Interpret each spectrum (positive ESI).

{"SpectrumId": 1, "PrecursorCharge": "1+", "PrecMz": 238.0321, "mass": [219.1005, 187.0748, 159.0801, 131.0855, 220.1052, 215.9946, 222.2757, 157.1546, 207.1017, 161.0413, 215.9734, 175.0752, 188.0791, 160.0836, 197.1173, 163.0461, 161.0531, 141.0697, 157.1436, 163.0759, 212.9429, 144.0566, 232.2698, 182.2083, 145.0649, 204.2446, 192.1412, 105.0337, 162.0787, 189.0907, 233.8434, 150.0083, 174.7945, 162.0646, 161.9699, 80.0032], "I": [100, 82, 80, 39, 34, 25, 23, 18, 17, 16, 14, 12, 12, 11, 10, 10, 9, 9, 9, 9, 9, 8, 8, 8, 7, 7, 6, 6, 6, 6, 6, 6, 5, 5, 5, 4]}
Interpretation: No formula scored well. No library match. Retention time: 524 s.

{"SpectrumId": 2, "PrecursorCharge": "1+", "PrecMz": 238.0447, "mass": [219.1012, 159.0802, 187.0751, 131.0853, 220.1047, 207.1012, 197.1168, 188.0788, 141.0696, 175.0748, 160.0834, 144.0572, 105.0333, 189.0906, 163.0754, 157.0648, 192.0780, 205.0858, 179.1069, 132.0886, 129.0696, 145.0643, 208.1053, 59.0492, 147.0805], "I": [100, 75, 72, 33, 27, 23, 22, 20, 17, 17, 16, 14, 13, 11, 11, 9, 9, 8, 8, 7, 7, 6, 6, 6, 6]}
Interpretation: By mass alone: 59.0492 C3H7O+. No formula scored well. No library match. Retention time: 525 s.

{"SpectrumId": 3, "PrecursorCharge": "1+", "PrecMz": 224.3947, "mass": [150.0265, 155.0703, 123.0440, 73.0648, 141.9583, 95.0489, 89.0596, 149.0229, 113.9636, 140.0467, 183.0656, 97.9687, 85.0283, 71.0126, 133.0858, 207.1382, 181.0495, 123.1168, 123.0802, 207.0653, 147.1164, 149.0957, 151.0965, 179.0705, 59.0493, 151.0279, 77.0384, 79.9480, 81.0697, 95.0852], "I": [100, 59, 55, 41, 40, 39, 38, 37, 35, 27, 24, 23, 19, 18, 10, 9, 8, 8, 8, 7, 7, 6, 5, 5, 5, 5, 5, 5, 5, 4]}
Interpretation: No formula scored well. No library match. Retention time: 525 s.

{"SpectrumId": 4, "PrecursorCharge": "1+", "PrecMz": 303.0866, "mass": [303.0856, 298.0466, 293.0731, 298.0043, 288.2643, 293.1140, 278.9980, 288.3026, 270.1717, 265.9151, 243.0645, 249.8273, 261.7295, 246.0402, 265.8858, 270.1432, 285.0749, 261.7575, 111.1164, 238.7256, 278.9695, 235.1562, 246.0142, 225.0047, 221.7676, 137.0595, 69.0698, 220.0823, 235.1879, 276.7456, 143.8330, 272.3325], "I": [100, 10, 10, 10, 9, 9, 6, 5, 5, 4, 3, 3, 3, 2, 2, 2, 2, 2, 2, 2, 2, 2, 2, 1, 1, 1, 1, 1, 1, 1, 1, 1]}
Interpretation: Tentative composition C16H15O6+. This scan alone may not settle the call. Retention time: 526 s.

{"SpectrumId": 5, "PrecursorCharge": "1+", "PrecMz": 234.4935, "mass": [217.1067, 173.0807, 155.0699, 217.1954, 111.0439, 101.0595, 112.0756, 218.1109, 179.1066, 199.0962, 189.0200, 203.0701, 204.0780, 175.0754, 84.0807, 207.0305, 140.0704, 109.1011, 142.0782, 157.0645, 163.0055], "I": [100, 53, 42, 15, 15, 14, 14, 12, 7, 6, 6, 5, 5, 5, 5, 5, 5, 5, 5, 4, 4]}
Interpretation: No formula scored well. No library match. Retention time: 526 s.

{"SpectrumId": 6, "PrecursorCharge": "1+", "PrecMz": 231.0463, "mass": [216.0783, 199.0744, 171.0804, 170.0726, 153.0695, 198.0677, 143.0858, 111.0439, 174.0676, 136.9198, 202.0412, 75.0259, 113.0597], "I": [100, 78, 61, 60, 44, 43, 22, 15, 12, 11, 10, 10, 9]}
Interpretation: By mass alone: 143.0858 C11H11+. No formula scored well. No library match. Retention time: 526 s.

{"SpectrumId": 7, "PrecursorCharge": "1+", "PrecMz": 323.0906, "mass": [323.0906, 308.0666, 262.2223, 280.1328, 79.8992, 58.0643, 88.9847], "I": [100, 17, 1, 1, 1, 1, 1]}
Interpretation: Tentative formulas, best first: C19H15O5+ (score 0.30, explains 43%). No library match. Retention time: 527 s.

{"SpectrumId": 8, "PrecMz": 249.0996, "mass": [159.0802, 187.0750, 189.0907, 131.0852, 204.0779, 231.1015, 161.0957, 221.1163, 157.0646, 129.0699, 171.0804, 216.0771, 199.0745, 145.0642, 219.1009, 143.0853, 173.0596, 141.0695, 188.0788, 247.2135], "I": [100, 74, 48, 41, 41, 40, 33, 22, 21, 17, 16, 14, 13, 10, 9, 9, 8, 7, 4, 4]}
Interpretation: Losses from the precursor: CH3NO to 204.0779. By mass alone: 143.0853 C11H11+, 141.0695 C11H9+, 131.0852 C10H11+, 129.0699 C10H9+. No formula scored well. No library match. Retention time: 528 s.

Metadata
Listed for the study as a whole: Aspergillaceae sp., Meruliaceae sp.
Mass spectrometer: Q Exactive Plus
Extract: 50/50 methanol/water
Material: unwetted wood shavings
Data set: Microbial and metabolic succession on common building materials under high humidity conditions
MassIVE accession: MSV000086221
